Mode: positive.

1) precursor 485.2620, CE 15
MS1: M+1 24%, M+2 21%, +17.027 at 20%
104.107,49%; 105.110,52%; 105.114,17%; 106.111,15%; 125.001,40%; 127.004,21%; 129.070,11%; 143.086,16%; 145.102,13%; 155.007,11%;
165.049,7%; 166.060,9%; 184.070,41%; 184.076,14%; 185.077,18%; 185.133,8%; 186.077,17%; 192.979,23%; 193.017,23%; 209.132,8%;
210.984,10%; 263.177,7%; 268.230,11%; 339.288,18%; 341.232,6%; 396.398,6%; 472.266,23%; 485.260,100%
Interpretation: By mass alone: 145.102 C11H13+, 143.086 C11H11+, 129.070 C10H9+, 105.114 C3H13N4+, 104.107 C5H14NO+. Possible markers: 104.107 (choline). Formula: undetermined. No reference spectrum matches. tR 784 s.

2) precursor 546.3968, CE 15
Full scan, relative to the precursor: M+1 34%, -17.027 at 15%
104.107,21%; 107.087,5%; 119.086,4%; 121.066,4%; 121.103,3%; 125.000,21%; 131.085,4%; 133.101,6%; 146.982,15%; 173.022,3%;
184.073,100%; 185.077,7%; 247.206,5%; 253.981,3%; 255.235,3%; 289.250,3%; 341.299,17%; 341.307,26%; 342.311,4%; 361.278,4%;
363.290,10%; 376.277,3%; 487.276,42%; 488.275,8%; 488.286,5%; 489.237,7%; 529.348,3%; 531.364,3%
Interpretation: By mass alone: 133.101 C10H13+, 104.107 C5H14NO+. Possible markers: 104.107 (choline). Formula: undetermined. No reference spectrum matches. tR 798 s.

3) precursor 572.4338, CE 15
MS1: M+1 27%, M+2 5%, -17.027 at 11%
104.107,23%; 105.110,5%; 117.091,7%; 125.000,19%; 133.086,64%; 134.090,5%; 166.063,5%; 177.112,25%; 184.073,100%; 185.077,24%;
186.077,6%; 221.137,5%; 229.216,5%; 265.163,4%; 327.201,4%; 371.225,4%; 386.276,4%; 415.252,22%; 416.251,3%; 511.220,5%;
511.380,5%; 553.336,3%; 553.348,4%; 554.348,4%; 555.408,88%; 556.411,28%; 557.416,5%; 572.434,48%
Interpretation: Neutral losses: NH3 to 555.408. By mass alone: 133.086 C6H13O3+, 117.091 C6H13O2+, 104.107 C5H14NO+. Possible markers: 133.086 (polyethylene glycol unit), 104.107 (choline). Formula: undetermined. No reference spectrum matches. tR 759 s.

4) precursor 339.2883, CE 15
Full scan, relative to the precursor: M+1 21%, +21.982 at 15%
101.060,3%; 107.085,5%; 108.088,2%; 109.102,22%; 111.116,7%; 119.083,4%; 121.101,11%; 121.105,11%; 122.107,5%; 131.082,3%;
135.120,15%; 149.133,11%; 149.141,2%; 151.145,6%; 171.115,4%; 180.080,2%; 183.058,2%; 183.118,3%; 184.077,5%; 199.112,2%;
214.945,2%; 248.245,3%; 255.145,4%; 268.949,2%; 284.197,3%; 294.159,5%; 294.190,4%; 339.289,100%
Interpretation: Tentative composition C21H39O3+. tR 779 s.

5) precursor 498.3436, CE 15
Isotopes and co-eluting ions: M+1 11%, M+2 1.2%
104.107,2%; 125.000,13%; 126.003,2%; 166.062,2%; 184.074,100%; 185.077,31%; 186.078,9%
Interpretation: Composition C24H51NO7P+; not identified further. Class: Glycerophospholipids. The selected precursor is its M+2 isotope peak. (p = 0.94). tR 766 s.

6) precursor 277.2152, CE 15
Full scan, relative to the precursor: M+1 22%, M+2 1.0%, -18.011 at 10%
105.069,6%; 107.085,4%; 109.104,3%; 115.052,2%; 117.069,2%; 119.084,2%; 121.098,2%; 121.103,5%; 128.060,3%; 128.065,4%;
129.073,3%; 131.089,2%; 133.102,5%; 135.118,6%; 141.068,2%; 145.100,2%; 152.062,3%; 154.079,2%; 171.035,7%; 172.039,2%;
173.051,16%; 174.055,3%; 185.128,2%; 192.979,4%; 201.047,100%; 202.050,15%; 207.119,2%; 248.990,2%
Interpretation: Tentative composition C18H29O2+. This spectrum alone may not be enough to confirm it. Much of the strong signal is not assigned to this ion. tR 796 s.

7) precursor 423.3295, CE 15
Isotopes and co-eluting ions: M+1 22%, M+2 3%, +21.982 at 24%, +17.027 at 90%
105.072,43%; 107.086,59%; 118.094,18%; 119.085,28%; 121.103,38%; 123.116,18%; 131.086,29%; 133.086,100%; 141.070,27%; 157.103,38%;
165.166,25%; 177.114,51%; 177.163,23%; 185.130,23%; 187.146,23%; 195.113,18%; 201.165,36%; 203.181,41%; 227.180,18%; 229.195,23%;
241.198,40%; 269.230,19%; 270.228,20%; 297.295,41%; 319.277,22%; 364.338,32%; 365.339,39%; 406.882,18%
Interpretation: Tentative composition C22H47O7+. This ion alone may not settle the call. tR 762 s.

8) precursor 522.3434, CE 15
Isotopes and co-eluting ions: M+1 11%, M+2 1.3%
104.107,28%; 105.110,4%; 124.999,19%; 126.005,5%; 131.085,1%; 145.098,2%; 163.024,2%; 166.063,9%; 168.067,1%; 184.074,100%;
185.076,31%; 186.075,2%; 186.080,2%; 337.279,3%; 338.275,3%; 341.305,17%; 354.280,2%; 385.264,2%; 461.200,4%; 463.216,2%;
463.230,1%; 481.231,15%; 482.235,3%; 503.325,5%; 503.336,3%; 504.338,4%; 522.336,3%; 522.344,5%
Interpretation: Tentatively the lipid LPC 18:2 (C26H50NO7P, [M+H]+). The selected precursor is its M+2 isotope peak. (p = 0.66). tR 759 s.

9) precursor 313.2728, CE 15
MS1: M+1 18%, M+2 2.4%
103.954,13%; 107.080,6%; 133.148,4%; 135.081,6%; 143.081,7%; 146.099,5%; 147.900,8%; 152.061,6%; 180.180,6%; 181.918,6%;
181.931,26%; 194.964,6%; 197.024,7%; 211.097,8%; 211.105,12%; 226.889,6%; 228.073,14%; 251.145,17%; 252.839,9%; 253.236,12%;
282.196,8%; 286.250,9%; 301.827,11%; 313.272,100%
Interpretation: Composition C19H37O3+; not identified further. Possibly formed in the source. tR 772 s.

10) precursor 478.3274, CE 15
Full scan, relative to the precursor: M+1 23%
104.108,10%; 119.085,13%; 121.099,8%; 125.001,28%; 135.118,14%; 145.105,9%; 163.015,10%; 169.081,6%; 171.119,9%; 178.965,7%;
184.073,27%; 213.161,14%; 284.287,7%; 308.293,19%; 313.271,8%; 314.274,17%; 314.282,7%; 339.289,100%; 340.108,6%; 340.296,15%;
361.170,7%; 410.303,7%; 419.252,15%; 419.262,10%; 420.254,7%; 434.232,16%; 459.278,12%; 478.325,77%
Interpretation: By mass alone: 135.118 C10H15+, 119.085 C9H11+, 104.108 C5H14NO+. Formula: undetermined. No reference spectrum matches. tR 768 s.

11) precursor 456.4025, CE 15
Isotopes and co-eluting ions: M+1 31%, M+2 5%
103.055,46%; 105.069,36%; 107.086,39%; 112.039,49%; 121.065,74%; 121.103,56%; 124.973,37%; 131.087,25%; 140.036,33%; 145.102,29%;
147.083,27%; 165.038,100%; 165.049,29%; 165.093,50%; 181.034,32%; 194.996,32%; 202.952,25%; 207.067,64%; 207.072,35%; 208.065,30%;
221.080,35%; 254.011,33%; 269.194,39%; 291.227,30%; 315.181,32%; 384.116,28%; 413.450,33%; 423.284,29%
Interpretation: By mass alone: 145.102 C11H13+, 112.039 C5H6NO2+, 107.086 C8H11+, 105.069 C8H9+, 103.055 C8H7+. Formula: undetermined. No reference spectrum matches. tR 798 s.

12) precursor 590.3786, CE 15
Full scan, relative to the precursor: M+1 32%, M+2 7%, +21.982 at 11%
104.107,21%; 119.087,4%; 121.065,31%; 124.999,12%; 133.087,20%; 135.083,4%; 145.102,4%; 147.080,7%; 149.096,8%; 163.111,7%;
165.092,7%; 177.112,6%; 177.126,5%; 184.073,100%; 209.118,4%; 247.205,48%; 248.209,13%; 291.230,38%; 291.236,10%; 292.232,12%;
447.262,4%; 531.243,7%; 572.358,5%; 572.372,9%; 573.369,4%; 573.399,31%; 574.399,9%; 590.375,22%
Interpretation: Ion C30H57NO8P+, likely [M+H]+ of C30H56NO8P; structure open. (p = 0.86). tR 792 s.
Fragment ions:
- 104.107: C5H14NO+
- 121.065: C8H9O+
- 124.999: C2H6O4P+
- 145.102: C11H13+
- 147.080: C10H11O+
- 149.096: C10H13O+
- 163.111: C11H15O+
- 165.092: C10H13O2+
- 184.073: C5H15NO4P+
- 247.205: C17H27O+
- 572.372: C30H55NO7P+ loss of H2O
- 590.375: C30H57NO8P+ (precursor)
Ranked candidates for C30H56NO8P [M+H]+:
- CCCCCc1oc(CCCCCCCCCCC(=O)OC(CO)COP(=O)([O-])OCC[N+](C)(C)C)c(C)c1C (in silico) (7%)
- not listed (93%)

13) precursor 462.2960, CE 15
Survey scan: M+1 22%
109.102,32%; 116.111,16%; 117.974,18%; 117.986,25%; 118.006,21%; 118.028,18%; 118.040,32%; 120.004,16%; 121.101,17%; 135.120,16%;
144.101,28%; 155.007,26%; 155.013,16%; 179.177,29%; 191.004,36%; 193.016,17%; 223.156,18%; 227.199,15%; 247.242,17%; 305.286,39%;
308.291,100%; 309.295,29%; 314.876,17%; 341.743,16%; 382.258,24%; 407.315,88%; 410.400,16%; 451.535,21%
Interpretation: Composition C23H45NO6P+; not identified further. This ion alone may not settle the call. tR 778 s.

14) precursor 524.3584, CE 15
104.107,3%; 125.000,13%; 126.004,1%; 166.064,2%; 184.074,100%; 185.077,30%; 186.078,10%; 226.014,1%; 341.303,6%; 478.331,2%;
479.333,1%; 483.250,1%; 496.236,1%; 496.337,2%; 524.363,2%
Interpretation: Tentative composition C26H53NO7P+. The selected precursor is its M+2 isotope peak. (p = 0.79) The spectrum may be mixed. tR 774 s.

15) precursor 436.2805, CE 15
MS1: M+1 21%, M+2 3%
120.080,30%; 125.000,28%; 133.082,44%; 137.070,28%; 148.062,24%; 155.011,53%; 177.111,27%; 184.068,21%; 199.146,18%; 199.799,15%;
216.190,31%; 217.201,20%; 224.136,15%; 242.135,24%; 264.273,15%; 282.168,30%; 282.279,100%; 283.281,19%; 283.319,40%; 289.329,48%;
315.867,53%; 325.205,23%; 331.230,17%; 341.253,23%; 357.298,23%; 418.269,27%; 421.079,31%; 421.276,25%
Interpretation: Composition C21H43NO6P+; not identified further. This ion alone may not settle the call. Much of the strong signal is not assigned to this ion. tR 771 s.

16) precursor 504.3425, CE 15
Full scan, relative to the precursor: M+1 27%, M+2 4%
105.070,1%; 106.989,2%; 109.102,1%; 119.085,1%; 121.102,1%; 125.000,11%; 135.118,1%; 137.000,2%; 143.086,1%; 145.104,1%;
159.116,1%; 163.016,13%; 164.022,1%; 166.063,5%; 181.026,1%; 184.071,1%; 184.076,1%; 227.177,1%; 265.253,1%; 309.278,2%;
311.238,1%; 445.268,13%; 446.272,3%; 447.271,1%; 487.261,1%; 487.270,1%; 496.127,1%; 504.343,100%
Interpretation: Likely the lipid LPC O-18:3 (C26H50NO6P, [M+H]+). (p = 0.87). tR 780 s.
Fragment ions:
- 105.070: C8H9+
- 106.989: C2H4O3P+
- 119.085: C9H11+
- 121.102: C9H13+
- 125.000: C2H6O4P+
- 135.118: C10H15+
- 137.000: C3H6O4P+
- 143.086: C11H11+
- 163.016: C5H8O4P+
- 166.063: C5H13NO3P+
- 181.026: C5H10O5P+
- 184.076: C12H10NO+
- 265.253: C18H33O+
- 309.278: C20H37O2+ loss of C6H14NO4P
- 504.343: C26H51NO6P+ (precursor)

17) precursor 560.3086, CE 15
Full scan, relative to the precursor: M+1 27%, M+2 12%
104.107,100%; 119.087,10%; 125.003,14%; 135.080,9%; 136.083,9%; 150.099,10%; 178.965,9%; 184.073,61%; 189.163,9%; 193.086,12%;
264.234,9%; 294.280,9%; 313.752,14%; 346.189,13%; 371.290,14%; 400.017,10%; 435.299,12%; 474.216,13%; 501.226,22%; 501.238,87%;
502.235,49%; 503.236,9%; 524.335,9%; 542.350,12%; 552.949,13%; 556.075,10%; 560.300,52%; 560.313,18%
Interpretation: Neutral losses: C3H9N to 501.238. By mass alone: 104.107 C5H14NO+. Possible markers: 104.107 (choline). Formula: undetermined. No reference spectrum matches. tR 784 s.

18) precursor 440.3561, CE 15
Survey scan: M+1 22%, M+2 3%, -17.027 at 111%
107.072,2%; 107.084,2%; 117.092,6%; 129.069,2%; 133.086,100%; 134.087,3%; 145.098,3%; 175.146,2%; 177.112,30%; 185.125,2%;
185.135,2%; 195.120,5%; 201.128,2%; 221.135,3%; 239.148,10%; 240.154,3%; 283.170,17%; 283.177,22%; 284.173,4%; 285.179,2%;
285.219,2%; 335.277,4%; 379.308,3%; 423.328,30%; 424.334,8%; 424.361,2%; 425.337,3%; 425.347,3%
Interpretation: Ion C22H50NO7+, likely [M+NH4]+ of C22H46O7; structure open. A better scan would help confirm this. (p = 0.71). tR 762 s.
Fragment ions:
- 133.086: C6H13O3+
- 177.112: C8H17O4+
- 239.148: C10H23O6+
Ranked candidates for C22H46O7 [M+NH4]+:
- CCCCCCCCCCOCCOCCOCCOCCOCCOCCO (25%)
- CCCCCCC(CCC)OCCOCCOCCOCCOCCOCCO (5%)
- not listed (70%)

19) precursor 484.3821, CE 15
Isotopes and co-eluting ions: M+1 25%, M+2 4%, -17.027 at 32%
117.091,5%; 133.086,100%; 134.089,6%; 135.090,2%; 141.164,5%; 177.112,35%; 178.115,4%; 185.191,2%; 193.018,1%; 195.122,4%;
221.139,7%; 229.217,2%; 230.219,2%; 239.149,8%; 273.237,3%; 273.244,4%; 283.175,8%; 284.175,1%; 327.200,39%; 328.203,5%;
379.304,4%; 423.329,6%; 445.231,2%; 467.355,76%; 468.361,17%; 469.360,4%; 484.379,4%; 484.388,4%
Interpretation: [M+NH4]+ of C24H50O8; a weak lead is CCCCCCCCCCOCCOCCOCCOCCOCCOCCOCCO or something close to it. (p = 0.52). tR 761 s.
Fragment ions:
- 117.091: C6H13O2+
- 133.086: C6H13O3+
- 141.164: C10H21+
- 177.112: C8H17O4+
- 221.139: C10H21O5+
- 239.149: C10H23O6+
- 283.175: C12H27O7+
- 327.200: C14H31O8+ loss of C10H23N
- 379.304: C20H43O6+ loss of C4H11NO2
- 467.355: C24H51O8+ loss of NH3
- 484.379: C24H54NO8+ (precursor)
- 484.388: C24H54NO8+ (precursor)
Ranked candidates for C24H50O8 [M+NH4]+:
- CCCCCCCCCCOCCOCCOCCOCCOCCOCCOCCO (34%)
- CC(C)CCCCCCCOCCOCCOCCOCCOCCOCCOCCO (6%)
- not listed (60%)

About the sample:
Instrument: Waters SYNAPT G2-S
